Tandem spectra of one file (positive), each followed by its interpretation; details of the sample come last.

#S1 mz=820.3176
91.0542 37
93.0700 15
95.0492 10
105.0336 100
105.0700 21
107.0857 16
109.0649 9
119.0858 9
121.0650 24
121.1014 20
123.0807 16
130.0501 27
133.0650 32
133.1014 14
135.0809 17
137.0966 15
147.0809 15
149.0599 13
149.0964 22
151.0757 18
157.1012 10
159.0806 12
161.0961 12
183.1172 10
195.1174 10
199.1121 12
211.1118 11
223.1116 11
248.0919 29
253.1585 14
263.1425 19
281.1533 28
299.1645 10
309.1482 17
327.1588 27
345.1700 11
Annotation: Ion formula probably C43H50NO15+. RT = 276 s.
Assigned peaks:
  91.0542 C7H7+
  93.0700 C7H9+
  95.0492 C6H7O+
  105.0336 C7H5O+
  105.0700 C8H9+
  107.0857 C8H11+
  109.0649 C7H9O+
  119.0858 C9H11+
  121.0650 C8H9O+
  121.1014 C9H13+
  123.0807 C8H11O+
  130.0501 C5H8NO3+
  133.0650 C9H9O+
  133.1014 C10H13+
  135.0809 C9H11O+
  137.0966 C9H13O+
  147.0809 C10H11O+
  149.0599 C9H9O2+
  149.0964 C10H13O+
  151.0757 C9H11O2+
  157.1012 C12H13+
  159.0806 C11H11O+
  161.0961 C11H13O+
  183.1172 C14H15+
  195.1174 C15H15+
  199.1121 C14H15O+
  211.1118 C15H15O+
  223.1116 C16H15O+
  248.0919 C13H14NO4+
  253.1585 C18H21O+
  263.1425 C19H19O+
  281.1533 C19H21O2+
  299.1645 C19H23O3+
  309.1482 C20H21O3+
  327.1588 C20H23O4+
  345.1700 C20H25O5+
Structure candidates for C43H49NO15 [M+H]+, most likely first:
  CC(=O)OC12COC1CC(O)C1(C)C(=O)C(O)C3=C(C)C(OC(=O)C(O)C(c4ccccc4)N4C(=O)OC(C)(C)C4=O)CC(O)(C(OC(=O)c4ccccc4)C21)C3(C)C, p=0.39
  CC(=O)OC1C(=O)C2(C)C(O)CC3OCC3(OC(C)=O)C2C(OC(=O)c2ccccc2)C2(O)CC(OC(=O)C(O)C(NC(=O)C(C)=O)c3ccccc3)C(C)=C1C2(C)C, p=0.16
  other, p=0.45

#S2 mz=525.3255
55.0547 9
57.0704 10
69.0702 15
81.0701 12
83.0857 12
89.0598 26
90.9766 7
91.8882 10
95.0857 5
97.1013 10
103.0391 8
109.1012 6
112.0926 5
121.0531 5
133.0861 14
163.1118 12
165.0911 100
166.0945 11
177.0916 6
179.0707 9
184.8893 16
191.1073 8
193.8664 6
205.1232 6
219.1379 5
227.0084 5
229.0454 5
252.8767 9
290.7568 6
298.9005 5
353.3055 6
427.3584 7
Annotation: Low-mass fragments fit 165.0911 C10H13O2+, 163.1118 C11H15O+, 133.0861 C6H13O3+, 109.1012 C8H13+, 103.0391 C4H7O3+, 97.1013 C7H13+, 95.0857 C7H11+, 89.0598 C4H9O2+, 83.0857 C6H11+, 81.0701 C6H9+, 69.0702 C5H9+, 57.0704 C4H9+, 55.0547 C4H7+. Ranked ion formulas (unconfirmed): C29H49O6S+ (74% of fragment height). RT = 389 s

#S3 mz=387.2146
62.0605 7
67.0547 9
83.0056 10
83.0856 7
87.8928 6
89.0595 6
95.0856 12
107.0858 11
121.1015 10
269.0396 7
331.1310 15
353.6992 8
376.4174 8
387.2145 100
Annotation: Ion formula probably C16H36O8P+. The call may need more than this one scan. RT = 286 s.
Assigned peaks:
  67.0547 C5H7+
  83.0856 C6H11+
  89.0595 C4H9O2+
  95.0856 C7H11+
  107.0858 C8H11+
  121.1015 C9H13+
  387.2145 C16H36O8P+ (precursor)
Structure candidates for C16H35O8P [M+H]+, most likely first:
  CCCCOCCOP(=O)(OCCOCCO)OCCOCCCC (in silico), p=0.11
  other, p=0.89

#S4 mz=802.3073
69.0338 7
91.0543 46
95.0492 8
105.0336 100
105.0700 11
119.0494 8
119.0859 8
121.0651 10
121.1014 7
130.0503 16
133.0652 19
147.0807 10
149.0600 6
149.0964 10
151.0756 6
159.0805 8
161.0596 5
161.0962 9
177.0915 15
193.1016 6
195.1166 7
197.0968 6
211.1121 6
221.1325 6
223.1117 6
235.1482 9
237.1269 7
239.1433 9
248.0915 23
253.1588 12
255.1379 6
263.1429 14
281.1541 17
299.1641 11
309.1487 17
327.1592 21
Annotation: Ion formula probably C43H48NO14+. Likely class: Prenol lipids. RT = 276 s.
Assigned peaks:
  69.0338 C4H5O+
  91.0543 C7H7+
  95.0492 C6H7O+
  105.0336 C7H5O+
  105.0700 C8H9+
  119.0494 C8H7O+
  119.0859 C9H11+
  121.0651 C8H9O+
  121.1014 C9H13+
  130.0503 C5H8NO3+
  133.0652 C9H9O+
  147.0807 C10H11O+
  149.0600 C9H9O2+
  149.0964 C10H13O+
  151.0756 C9H11O2+
  159.0805 C11H11O+
  161.0596 C10H9O2+
  161.0962 C11H13O+
  177.0915 C11H13O2+
  193.1016 C15H13+
  195.1166 C15H15+
  197.0968 C14H13O+
  211.1121 C15H15O+
  221.1325 C17H17+
  223.1117 C16H15O+
  235.1482 C18H19+
  237.1269 C17H17O+
  239.1433 C17H19O+
  248.0915 C13H14NO4+
  253.1588 C18H21O+
  255.1379 C17H19O2+
  263.1429 C19H19O+
  281.1541 C19H21O2+
  299.1641 C19H23O3+
  309.1487 C20H21O3+
  327.1592 C20H23O4+
Structure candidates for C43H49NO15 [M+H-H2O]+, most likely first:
  CC(=O)OC12COC1CC(O)C1(C)C(=O)C(O)C3=C(C)C(OC(=O)C(O)C(c4ccccc4)N4C(=O)OC(C)(C)C4=O)CC(O)(C(OC(=O)c4ccccc4)C21)C3(C)C, p=0.27
  other, p=0.73

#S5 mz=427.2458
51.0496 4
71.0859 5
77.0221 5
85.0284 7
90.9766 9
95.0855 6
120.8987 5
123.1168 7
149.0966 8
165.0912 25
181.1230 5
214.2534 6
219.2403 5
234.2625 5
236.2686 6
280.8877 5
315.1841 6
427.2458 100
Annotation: Likely formula C24H36O5 ([M+Na]+, ion C24H36NaO5+). A better scan would help confirm this. RT = 322 s.
Assigned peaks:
  71.0859 C5H11+
  85.0284 C4H5O2+
  95.0855 C7H11+
  123.1168 C9H15+
  149.0966 C10H13O+
  165.0912 C10H13O2+
  181.1230 C11H17O2+
  427.2458 C24H36NaO5+ (precursor)
Structure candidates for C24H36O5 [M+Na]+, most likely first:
  lovastatin, CCC(C)C(=O)OC1CC(C)C=C2C=CC(C)C(CCC3CC(O)CC(=O)O3)C21, p=0.15
  CCC(C)C(=O)OC1C2C(=CC(C)C1C1CC(O)CC(=O)O1)C=CC(C)C2CC, p=0.06
  CCC(C)C(=O)OC1=CC2=CC(C)CCC2C(CCC2CC(O)CC(=O)O2)C1C, p=0.06
  CCC(C)C(=O)OC1CCC2CC23C=CC(C)C(CCC2CC(O)CC(=O)O2)C13, p=0.06
  other, p=0.67

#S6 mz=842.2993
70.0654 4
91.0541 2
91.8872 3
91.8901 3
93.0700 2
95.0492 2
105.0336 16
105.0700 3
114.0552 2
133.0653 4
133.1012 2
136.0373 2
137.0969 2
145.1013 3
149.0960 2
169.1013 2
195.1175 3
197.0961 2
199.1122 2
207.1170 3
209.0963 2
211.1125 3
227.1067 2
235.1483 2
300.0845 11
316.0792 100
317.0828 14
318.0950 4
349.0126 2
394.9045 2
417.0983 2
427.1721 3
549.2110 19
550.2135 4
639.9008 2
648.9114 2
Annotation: Tentatively CC(=O)OC12COC1CC(O)C1(C)C(=O)C(O)C3=C(C)C(OC(=O)C(O)C(c4ccccc4)N4C(=O)OC(C)(C)C4=O)CC(O)(C(OC(=O)c4ccccc4)C21)C3(C)C (C43H49NO15, [M+Na]+). Likely class: Prenol lipids. RT = 276 s.
Assigned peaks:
  70.0654 C4H8N+
  105.0336 C7H5O+
  300.0845 C14H15NNaO5+
  316.0792 C14H15NNaO6+
Structure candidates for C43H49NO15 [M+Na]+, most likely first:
  CC(=O)OC12COC1CC(O)C1(C)C(=O)C(O)C3=C(C)C(OC(=O)C(O)C(c4ccccc4)N4C(=O)OC(C)(C)C4=O)CC(O)(C(OC(=O)c4ccccc4)C21)C3(C)C, p=0.65
  other, p=0.35

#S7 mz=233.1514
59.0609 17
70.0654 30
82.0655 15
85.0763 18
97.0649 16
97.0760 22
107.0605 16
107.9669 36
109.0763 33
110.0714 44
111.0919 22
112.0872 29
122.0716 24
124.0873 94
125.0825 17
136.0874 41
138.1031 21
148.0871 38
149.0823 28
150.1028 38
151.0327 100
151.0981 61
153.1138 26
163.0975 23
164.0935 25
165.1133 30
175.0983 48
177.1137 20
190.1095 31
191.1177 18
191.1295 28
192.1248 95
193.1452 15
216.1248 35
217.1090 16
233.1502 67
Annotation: Ion formula probably C11H17N6+. This ion alone may not settle the call. RT = 451 s.
Assigned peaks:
  59.0609 C2H7N2+
  70.0654 C4H8N+
  82.0655 C5H8N+
  85.0763 C4H9N2+
  97.0760 C5H9N2+
  107.0605 C6H7N2+
  109.0763 C6H9N2+
  110.0714 C5H8N3+
  111.0919 C6H11N2+
  112.0872 C5H10N3+
  122.0716 C6H8N3+
  124.0873 C6H10N3+
  125.0825 C5H9N4+
  136.0874 C7H10N3+ (C4H7N3 lost)
  138.1031 C7H12N3+ (C4H5N3 lost)
  148.0871 C8H10N3+ (C3H7N3 lost)
  149.0823 C7H9N4+ (C4H8N2 lost)
  150.1028 C8H12N3+ (C3H5N3 lost)
  151.0981 C7H11N4+ (C4H6N2 lost)
  153.1138 C7H13N4+ (C4H4N2 lost)
  163.0975 C8H11N4+ (C3H6N2 lost)
  164.0935 C7H10N5+ (C4H7N lost)
  165.1133 C8H13N4+ (C3H4N2 lost)
  175.0983 C9H11N4+ (C2H6N2 lost)
  190.1095 C9H12N5+ (C2H5N lost)
  191.1177 C9H13N5+•
  191.1295 C10H15N4+ (CH2N2 lost)
  192.1248 C9H14N5+ (C2H3N lost)
  193.1452 C10H17N4+ (CN2 lost)
  216.1248 C11H14N5+ (NH3 lost)
  233.1502 C11H17N6+ (precursor)
